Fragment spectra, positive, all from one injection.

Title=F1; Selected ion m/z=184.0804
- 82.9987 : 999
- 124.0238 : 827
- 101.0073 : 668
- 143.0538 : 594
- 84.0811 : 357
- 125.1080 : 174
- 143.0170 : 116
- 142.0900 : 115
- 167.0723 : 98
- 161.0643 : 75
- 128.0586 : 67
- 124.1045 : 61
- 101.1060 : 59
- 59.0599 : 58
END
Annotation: Fragments with one fitting formula: 84.0811 C5H10N+, 59.0599 C2H7N2+. RT 0.1 min.

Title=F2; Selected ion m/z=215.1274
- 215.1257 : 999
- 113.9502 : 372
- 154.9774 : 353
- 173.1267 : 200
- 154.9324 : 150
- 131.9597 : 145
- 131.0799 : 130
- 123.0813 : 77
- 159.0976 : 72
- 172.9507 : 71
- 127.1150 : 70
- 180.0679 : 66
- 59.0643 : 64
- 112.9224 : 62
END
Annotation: Fragments with one fitting formula: 123.0813 C8H11O+. RT 0.1 min.

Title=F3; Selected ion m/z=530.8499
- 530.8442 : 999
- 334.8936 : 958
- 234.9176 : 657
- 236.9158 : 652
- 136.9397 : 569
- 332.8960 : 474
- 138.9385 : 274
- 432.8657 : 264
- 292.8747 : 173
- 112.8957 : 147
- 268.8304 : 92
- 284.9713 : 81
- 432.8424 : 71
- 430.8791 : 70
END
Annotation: Likely inorganic or metal-containing ion. Estimated probability 0.80. RT 0.4 min.

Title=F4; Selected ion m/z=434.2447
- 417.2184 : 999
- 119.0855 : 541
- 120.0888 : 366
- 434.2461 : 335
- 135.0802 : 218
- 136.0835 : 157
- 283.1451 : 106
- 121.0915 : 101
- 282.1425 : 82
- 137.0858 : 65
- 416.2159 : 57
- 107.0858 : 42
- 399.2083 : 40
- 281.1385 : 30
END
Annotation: Mass differences fit NH3 to 417.2184. Formula candidates: C26H32N3O3+ (73% of fragment height). Top candidate: [M+H]+ of C26H31N3O3. Assuming C26H32N3O3+: peaks explained: 417.2184 C26H29N2O3+, 283.1451 C17H19N2O2+, 135.0802 C9H11O+, 119.0855 C9H11+, 107.0858 C8H11+. RT 0.7 min.

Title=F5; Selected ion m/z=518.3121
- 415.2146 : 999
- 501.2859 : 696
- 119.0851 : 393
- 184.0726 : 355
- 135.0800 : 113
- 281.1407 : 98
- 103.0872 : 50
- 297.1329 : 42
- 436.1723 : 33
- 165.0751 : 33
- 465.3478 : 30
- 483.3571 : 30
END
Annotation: Mass differences fit NH3 to 501.2859. Formula candidates: C29H44NO7+ (75% of fragment height); C30H40N5O3+ (80% of fragment height). Top candidate: [M+NH4]+ of C29H40O7. Assuming C29H44NO7+: assigned ions: 501.2859 C29H41O7+, 297.1329 C15H21O6+, 135.0800 C9H11O+, 119.0851 C9H11+. RT 0.9 min.

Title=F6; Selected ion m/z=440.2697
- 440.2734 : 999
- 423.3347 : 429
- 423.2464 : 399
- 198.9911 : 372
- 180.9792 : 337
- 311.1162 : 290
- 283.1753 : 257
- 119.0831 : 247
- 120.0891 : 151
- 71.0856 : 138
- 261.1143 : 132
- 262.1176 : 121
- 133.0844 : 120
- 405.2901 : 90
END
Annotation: Fragments with one fitting formula: 71.0856 C5H11+. RT 1.0 min.

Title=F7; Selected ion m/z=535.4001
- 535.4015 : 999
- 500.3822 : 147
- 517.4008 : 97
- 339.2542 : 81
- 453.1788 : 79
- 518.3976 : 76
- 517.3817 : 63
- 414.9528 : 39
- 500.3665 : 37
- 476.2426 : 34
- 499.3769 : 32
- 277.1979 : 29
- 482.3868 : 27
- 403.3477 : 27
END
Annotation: Mass differences fit 2 H2O to 499.3769. RT 1.1 min.

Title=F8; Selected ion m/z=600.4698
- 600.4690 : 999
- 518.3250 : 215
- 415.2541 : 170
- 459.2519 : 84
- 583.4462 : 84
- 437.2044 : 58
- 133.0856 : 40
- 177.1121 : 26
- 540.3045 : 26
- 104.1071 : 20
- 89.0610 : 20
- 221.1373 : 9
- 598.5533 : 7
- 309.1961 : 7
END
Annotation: Composition C30H66NO10+; not identified further. RT 1.7 min.

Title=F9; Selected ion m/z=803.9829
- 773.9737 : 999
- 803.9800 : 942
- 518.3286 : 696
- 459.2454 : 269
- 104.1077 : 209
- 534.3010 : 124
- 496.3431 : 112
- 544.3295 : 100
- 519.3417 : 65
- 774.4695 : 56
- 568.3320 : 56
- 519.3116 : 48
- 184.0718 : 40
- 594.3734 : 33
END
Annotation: Mass differences fit CH2O to 773.9737. Fragments with one fitting formula: 104.1077 C5H14NO+. RT 1.7 min.

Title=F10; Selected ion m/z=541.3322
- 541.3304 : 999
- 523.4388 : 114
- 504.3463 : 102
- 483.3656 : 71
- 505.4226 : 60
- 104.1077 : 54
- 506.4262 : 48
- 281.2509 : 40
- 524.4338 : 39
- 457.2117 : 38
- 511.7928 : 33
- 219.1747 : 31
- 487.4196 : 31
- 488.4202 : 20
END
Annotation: Fragments with one fitting formula: 104.1077 C5H14NO+. RT 1.8 min.

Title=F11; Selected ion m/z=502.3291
- 502.3263 : 999 "C24H50NNaO6P+ (precursor)"
- 443.2557 : 418 "C21H41NaO6P+ loss of C3H9N"
- 459.2473 : 123
- 104.1073 : 28 "C5H14NO+"
- 441.2450 : 17
END
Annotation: Probably LPC O-16:1, C24H50NO6P, as [M+Na]+. Estimated probability 0.83. RT 1.9 min.

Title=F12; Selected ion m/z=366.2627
- 88.1121 : 999 "C5H14N+"
- 366.2659 : 361 "C21H36NO4+ (precursor)"
- 325.2133 : 112
END
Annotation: Tentative composition C21H36NO4+. Estimated probability 0.85. RT 1.9 min.

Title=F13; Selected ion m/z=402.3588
- 402.3589 : 999 "C23H48NO4+ (precursor)"
- 283.2629 : 562 "C18H35O2+ loss of C5H13NO2"
- 385.3025 : 74
- 320.2006 : 60
- 321.2409 : 46
- 367.3183 : 44
- 385.2571 : 37
- 301.1386 : 31
- 319.1964 : 29
- 367.3378 : 24
- 342.1990 : 22
- 367.2847 : 20
- 342.1842 : 19
- 343.1976 : 17
END
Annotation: Tentative composition C23H48NO4+. Estimated probability 0.54. RT 1.9 min.

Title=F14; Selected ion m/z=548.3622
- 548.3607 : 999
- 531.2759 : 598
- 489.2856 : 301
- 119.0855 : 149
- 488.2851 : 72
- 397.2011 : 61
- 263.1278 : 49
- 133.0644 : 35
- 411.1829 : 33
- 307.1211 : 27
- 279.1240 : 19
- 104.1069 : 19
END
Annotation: Mass differences fit C3H9N to 489.2856. Fragments with one fitting formula: 119.0855 C9H11+. RT 2.3 min.

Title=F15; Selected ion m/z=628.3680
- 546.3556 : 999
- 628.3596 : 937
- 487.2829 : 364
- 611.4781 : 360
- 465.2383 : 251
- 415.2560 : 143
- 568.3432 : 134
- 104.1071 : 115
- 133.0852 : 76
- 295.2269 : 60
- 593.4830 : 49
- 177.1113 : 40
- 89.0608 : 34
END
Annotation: Mass differences fit C2H4O2 to 568.3432. Fragments with one fitting formula: 104.1071 C5H14NO+. RT 2.4 min.

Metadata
Run type: pooled QC
Method: reversed-phase LC-MS positive mode QTOF
Data set: Metabolomics Workbench ST000743 - GNPS - Metabolomics of bariatric weight loss
Accession: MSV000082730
